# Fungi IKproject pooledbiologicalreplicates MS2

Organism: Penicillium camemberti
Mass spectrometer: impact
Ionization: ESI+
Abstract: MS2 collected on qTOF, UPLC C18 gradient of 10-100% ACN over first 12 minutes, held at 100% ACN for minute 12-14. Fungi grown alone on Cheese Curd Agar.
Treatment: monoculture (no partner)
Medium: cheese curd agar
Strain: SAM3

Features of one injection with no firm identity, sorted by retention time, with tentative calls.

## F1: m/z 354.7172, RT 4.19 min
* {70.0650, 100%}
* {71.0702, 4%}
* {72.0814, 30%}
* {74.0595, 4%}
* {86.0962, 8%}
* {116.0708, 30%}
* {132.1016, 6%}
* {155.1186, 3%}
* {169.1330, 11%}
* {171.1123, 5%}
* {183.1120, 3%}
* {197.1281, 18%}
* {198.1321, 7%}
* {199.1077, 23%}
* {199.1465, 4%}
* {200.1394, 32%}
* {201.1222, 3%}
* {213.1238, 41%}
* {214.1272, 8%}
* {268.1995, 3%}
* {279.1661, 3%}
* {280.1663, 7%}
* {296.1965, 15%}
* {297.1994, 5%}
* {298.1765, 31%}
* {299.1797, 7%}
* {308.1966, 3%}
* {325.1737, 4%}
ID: Low-mass fragments fit 116.0708 C5H10NO2+, 86.0962 C5H12N+, 72.0814 C4H10N+, 70.0650 C4H8N+. Possible markers: 70.0650 (proline immonium).

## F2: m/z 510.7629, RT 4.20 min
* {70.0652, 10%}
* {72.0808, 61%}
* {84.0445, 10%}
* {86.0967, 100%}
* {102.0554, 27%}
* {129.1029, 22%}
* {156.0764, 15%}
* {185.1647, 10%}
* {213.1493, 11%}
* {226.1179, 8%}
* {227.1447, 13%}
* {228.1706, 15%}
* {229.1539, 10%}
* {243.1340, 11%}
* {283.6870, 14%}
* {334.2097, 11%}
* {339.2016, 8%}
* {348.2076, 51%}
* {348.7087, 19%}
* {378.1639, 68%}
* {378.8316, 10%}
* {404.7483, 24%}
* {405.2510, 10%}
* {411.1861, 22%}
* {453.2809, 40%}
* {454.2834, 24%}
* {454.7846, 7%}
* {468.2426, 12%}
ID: Neutral losses: C6H10O5 to 348.7087. Low-mass fragments fit 102.0554 C4H8NO2+, 86.0967 C5H12N+, 84.0445 C4H6NO+, 72.0808 C4H10N+, 70.0652 C4H8N+. Possible markers: 86.0967 (leucine or isoleucine immonium).

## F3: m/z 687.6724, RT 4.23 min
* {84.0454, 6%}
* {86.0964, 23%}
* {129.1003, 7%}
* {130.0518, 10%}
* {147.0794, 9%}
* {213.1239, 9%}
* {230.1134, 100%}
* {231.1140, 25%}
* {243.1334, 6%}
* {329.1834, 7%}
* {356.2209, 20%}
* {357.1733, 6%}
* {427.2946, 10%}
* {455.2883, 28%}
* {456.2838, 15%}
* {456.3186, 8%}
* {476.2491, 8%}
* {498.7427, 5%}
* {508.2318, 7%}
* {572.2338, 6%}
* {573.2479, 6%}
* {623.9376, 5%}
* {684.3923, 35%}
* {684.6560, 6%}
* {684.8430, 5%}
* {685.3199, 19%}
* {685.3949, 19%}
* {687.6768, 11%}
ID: Low-mass fragments fit 86.0964 C5H12N+, 84.0454 C4H6NO+. Possible markers: 86.0964 (leucine or isoleucine immonium).

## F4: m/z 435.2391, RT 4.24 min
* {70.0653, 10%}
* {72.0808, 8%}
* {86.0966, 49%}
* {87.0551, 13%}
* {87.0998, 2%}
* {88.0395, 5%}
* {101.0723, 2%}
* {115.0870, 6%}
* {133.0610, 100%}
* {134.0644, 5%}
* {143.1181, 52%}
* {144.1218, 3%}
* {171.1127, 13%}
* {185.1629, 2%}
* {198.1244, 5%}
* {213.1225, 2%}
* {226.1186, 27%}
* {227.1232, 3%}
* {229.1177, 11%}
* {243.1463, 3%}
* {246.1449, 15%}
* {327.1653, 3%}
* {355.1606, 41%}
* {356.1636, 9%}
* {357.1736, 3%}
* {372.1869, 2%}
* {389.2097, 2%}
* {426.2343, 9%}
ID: Low-mass fragments fit 115.0870 C5H11N2O+, 87.0551 C3H7N2O+, 86.0966 C5H12N+, 72.0808 C4H10N+, 70.0653 C4H8N+. Possible markers: 86.0966 (leucine or isoleucine immonium).

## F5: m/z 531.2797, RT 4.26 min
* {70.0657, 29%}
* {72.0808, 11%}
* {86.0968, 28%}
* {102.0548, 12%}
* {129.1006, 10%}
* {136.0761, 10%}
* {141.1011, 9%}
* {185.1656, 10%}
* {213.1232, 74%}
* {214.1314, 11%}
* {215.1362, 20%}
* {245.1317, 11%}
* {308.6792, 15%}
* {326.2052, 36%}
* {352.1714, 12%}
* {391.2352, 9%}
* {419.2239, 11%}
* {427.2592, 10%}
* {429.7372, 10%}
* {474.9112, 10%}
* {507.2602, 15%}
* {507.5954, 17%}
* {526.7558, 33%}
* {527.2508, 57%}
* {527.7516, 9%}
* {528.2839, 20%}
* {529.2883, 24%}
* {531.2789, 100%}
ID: Low-mass fragments fit 102.0548 C4H8NO2+, 86.0968 C5H12N+, 72.0808 C4H10N+, 70.0657 C4H8N+. Possible markers: 86.0968 (leucine or isoleucine immonium), 70.0657 (proline immonium).

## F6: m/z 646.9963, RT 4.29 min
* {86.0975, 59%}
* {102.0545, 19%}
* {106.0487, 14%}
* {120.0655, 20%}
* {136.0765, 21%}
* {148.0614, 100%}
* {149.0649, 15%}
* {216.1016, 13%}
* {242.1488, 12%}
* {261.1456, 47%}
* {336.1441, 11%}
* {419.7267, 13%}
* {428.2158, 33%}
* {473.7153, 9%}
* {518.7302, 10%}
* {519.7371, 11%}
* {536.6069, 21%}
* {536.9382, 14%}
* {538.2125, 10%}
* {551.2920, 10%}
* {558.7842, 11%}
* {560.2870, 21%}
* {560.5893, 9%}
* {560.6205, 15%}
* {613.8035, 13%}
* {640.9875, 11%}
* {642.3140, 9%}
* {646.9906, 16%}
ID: Low-mass fragments fit 136.0765 C8H10NO+, 120.0655 C4H10NO3+, 102.0545 C4H8NO2+, 86.0975 C5H12N+. Possible markers: 136.0765 (tyrosine immonium), 86.0975 (leucine or isoleucine immonium).

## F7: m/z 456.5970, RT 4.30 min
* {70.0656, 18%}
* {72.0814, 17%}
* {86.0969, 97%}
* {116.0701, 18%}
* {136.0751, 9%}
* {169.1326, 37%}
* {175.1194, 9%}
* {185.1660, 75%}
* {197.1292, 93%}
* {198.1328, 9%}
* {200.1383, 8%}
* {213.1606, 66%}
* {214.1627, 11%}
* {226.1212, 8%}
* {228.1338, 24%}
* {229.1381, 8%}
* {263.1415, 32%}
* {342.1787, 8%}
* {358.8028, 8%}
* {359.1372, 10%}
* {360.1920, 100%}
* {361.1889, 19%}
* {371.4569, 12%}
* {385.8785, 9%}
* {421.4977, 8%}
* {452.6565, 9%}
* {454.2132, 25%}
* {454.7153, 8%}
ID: Low-mass fragments fit 116.0701 C5H10NO2+, 86.0969 C5H12N+, 72.0814 C4H10N+, 70.0656 C4H8N+. Possible markers: 86.0969 (leucine or isoleucine immonium), 70.0656 (proline immonium).

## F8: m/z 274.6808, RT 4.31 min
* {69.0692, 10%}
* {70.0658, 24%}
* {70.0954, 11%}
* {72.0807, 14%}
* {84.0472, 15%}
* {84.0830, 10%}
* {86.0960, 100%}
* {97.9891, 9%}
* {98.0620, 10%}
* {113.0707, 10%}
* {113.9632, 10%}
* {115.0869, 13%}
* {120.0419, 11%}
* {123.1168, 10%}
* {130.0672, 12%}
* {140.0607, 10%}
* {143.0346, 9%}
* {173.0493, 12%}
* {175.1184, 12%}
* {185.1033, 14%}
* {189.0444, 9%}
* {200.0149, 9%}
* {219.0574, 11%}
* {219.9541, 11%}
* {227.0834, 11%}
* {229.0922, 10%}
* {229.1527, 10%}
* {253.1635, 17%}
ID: Low-mass fragments fit 72.0807 C4H10N+, 70.0658 C4H8N+, 69.0692 C5H9+. Possible markers: 70.0658 (proline immonium).

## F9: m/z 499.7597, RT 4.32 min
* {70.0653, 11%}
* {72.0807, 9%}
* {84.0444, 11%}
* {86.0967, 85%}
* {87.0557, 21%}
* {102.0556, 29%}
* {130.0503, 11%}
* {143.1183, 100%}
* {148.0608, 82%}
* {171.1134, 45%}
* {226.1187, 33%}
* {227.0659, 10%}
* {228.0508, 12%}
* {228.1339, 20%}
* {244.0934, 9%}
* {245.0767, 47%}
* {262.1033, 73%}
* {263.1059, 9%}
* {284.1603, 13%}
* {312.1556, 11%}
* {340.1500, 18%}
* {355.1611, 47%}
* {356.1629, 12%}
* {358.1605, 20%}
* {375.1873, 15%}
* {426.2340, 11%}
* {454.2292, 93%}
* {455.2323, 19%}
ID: Low-mass fragments fit 130.0503 C5H8NO3+, 102.0556 C4H8NO2+, 87.0557 C3H7N2O+, 86.0967 C5H12N+, 84.0444 C4H6NO+, 72.0807 C4H10N+, 70.0653 C4H8N+. Possible markers: 86.0967 (leucine or isoleucine immonium).

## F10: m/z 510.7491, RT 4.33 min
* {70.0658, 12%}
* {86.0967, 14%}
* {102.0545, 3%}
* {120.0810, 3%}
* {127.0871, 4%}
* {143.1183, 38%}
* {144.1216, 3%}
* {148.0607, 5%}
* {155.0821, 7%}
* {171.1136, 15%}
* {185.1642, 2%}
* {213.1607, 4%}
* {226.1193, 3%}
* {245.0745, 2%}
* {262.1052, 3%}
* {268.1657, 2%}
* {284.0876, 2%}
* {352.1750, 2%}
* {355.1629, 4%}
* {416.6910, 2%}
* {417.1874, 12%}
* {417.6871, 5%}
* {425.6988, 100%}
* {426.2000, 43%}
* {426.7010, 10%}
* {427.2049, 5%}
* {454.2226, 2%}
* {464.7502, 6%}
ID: Low-mass fragments fit 86.0967 C5H12N+, 70.0658 C4H8N+.

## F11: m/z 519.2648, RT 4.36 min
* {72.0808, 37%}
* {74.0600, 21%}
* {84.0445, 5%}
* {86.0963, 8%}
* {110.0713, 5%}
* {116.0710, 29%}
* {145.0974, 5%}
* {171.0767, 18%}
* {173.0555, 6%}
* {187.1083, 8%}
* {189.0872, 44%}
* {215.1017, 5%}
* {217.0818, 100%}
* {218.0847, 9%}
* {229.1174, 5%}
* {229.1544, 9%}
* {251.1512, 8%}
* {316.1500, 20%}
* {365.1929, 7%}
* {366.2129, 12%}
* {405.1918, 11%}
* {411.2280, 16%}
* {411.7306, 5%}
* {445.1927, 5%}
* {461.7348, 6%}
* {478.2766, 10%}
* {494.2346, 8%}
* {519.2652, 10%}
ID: Tentative composition C22H39N4O10+. Confidence 0.69.
Fragment ions: 72.0808: C4H10N+; 74.0600: C3H8NO+; 84.0445: C4H6NO+; 86.0963: C5H12N+; 110.0713: C5H8N3+; 116.0710: C5H10NO2+; 145.0974: C6H13N2O2+; 171.0767: C7H11N2O3+; 173.0555: C6H9N2O4+; 187.1083: C8H15N2O3+; 189.0872: C7H13N2O4+; 217.0818: C8H13N2O5+; 229.1544: C11H21N2O3+; 316.1500: C13H22N3O6+; 365.1929: C15H29N2O8+ (loss of C7H10N2O2); 366.2129: C16H32NO8+ (loss of C6H7N3O2); 405.1918: C20H27N3O6+•; 411.2280: C19H31N4O6+ (loss of C3H8O4); 445.1927: C18H29N4O9+ (loss of C4H10O); 519.2652: C22H39N4O10+ precursor

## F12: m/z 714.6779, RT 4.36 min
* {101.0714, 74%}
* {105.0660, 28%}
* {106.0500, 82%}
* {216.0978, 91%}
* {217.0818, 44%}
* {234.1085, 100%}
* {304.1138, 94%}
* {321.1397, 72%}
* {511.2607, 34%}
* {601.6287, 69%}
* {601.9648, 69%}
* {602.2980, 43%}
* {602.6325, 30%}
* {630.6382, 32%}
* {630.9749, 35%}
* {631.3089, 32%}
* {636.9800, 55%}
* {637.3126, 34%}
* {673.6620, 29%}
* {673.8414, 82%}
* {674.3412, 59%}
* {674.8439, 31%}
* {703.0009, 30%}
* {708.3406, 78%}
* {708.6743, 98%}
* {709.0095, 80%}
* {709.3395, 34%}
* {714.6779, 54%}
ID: Low-mass fragments fit 106.0500 C3H8NO3+, 105.0660 C3H9N2O2+, 101.0714 C4H9N2O+.

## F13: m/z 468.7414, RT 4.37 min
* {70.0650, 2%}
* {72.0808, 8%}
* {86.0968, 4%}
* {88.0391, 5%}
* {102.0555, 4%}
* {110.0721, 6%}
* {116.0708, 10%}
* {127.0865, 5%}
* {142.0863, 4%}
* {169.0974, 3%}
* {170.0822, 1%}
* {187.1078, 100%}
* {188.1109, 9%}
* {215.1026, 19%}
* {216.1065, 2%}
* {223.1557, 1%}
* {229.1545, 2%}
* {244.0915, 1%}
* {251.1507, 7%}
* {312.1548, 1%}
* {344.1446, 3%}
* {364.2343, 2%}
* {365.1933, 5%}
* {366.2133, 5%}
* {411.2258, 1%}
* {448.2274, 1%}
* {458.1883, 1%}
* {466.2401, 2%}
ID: Low-mass fragments fit 116.0708 C5H10NO2+, 72.0808 C4H10N+.

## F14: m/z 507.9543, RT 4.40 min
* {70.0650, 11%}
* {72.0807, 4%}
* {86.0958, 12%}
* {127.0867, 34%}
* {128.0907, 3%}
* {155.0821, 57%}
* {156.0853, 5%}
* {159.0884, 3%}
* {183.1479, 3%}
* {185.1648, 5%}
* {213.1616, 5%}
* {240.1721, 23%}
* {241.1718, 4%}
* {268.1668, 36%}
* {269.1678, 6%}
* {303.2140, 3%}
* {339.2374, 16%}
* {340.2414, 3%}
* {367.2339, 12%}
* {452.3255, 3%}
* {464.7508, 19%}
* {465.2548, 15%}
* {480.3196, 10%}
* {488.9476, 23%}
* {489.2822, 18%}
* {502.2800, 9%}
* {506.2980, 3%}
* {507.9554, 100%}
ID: Low-mass fragments fit 86.0958 C5H12N+, 72.0807 C4H10N+, 70.0650 C4H8N+. Possible markers: 86.0958 (leucine or isoleucine immonium), 70.0650 (proline immonium).

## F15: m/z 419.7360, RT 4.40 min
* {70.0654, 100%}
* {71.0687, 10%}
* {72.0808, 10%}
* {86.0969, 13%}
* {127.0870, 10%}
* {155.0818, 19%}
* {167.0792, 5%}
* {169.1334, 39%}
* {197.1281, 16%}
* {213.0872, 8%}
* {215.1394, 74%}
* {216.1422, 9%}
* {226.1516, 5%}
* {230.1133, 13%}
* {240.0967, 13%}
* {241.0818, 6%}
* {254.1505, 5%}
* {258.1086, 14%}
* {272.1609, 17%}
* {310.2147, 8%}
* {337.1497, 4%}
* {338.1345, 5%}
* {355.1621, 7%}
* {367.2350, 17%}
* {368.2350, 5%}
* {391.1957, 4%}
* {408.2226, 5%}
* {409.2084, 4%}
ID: Low-mass fragments fit 86.0969 C5H12N+, 72.0808 C4H10N+, 70.0654 C4H8N+. Possible markers: 70.0654 (proline immonium).

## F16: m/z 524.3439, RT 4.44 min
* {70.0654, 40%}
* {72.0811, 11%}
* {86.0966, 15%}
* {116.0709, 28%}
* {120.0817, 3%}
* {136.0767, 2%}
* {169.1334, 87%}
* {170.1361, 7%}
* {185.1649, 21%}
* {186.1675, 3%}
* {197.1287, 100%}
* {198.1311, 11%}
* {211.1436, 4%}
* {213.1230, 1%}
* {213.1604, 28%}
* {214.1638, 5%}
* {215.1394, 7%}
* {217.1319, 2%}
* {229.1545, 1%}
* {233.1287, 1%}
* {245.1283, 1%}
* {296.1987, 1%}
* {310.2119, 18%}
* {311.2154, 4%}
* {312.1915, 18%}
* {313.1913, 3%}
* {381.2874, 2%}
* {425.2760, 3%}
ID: Tentatively CC(C)CC(NC(=O)C(N)C(C)C)C(=O)N1CCCC1C(=O)NC(C(=O)N1CCCC1C(=O)O)C(C)C or a related isomer (C26H45N5O6, [M+H]+). Confidence 0.60.
Possible structures for C26H45N5O6 [M+H]+ (probability): CC(C)CC(NC(=O)C(N)C(C)C)C(=O)N1CCCC1C(=O)NC(C(=O)N1CCCC1C(=O)O)C(C)C (60%); CCC(C)C(NC(=O)C(N)C(C)C)C(=O)N1CCCC1C(=O)NC(C(=O)N1CCCC1C(=O)O)C(C)C (in silico) (3%); none of these (37%)
Fragment ions: 70.0654: C4H8N+; 72.0811: C4H10N+; 86.0966: C5H12N+; 116.0709: C5H10NO2+; 169.1334: C9H17N2O+; 185.1649: C10H21N2O+; 197.1287: C10H17N2O2+; 213.1604: C11H21N2O2+; 215.1394: C10H19N2O3+; 310.2119: C16H28N3O3+; 312.1915: C15H26N3O4+

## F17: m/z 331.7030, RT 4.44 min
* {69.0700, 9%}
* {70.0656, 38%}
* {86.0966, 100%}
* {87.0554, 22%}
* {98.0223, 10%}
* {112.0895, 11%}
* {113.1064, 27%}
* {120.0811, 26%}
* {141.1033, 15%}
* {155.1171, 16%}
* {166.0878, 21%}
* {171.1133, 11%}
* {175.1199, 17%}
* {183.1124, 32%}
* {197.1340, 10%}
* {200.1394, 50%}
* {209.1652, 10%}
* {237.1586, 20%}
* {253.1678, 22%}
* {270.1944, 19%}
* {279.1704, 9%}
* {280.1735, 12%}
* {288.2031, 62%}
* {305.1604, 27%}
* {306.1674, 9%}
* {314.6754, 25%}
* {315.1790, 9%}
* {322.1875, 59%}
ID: Low-mass fragments fit 120.0811 C8H10N+, 87.0554 C3H7N2O+, 86.0966 C5H12N+, 70.0656 C4H8N+, 69.0700 C5H9+. Possible markers: 120.0811 (phenylalanine immonium), 86.0966 (leucine or isoleucine immonium), 70.0656 (proline immonium).

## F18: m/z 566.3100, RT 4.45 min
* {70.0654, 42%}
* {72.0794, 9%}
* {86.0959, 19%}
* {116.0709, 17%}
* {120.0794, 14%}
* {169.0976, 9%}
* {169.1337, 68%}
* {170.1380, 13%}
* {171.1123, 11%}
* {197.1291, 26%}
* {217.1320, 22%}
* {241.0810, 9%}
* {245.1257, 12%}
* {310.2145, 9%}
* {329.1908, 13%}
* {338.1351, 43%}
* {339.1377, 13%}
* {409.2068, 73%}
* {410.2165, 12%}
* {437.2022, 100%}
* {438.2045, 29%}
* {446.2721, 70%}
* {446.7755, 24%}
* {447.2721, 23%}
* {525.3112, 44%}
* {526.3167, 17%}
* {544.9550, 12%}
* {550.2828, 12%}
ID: Low-mass fragments fit 116.0709 C5H10NO2+, 86.0959 C5H12N+, 70.0654 C4H8N+. Possible markers: 86.0959 (leucine or isoleucine immonium), 70.0654 (proline immonium).

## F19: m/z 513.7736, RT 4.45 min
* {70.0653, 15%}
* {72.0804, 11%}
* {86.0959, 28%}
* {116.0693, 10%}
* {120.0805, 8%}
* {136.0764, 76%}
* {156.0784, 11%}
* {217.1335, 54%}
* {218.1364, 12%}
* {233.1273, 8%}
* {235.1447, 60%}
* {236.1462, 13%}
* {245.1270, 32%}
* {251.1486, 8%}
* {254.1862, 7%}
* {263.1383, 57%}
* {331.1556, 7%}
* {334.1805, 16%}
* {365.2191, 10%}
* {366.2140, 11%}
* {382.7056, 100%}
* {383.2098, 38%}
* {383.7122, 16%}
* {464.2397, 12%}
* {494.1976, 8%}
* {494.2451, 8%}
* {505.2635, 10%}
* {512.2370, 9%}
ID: Low-mass fragments fit 120.0805 C8H10N+, 86.0959 C5H12N+, 72.0804 C4H10N+, 70.0653 C4H8N+. Possible markers: 86.0959 (leucine or isoleucine immonium), 70.0653 (proline immonium).
